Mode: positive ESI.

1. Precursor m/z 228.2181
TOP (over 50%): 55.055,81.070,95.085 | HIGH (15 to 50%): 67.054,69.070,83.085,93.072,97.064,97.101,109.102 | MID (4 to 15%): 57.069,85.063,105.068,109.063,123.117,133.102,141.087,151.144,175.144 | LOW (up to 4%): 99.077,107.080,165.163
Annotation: Not annotated. RT 22.1 min.

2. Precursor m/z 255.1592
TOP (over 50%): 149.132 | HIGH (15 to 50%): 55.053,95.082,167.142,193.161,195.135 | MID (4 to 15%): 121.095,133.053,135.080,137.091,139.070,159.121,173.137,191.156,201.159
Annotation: Best ion formula, uncertain: C14H23O4+. (p = 0.64). RT 22.1 min.
Peak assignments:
m/z 167.142 C11H19O+ (loss of C3H4O3)
m/z 149.132 C11H17+
m/z 135.080 C9H11O+
m/z 55.053 C4H7+

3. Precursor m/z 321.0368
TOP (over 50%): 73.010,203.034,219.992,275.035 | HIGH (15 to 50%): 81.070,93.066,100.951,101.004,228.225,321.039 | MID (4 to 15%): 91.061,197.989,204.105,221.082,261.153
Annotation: Ion C14H13N2O3S2+, likely [M+H]+ of C14H12N2O3S2; structure open. Class: Carboxylic acids and derivatives. A better scan would help confirm this. (p = 0.87). RT 22.1 min.
Candidates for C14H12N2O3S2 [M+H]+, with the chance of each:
CC1(C(=O)O)CSC(c2csc(-c3ccccc3O)n2)=N1 (in silico) 0.12
none of these 0.88
Peak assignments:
m/z 321.039 C14H13N2O3S2+ precursor
m/z 101.004 C4H5OS+
m/z 100.951 C3HS2+
m/z 81.070 C6H9+
m/z 73.010 C3H5S+

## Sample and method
Organism or sample type: Streptomyces sp.
Mass spectrometer: 6530A Q-TOF LC/MS
Study design: Extracts of environmental Streptomyces and Nocardia actinobacterial isolates from Mexico were profiled by LC-MS/MS for natural products discovery. The design is a survey of isolates without treatment groups.
Preparation in this study: Bacterial extracts at 300 ng/uL, 2 uL injection, reverse phase C18 LC, positive electrospray ionization on an Agilent 6530A Q-TOF.
This injection: latitude and longitude as deposited: 18.06 N, 89.48 W
Project: Mexican Actinobacterial Isolates
Accession: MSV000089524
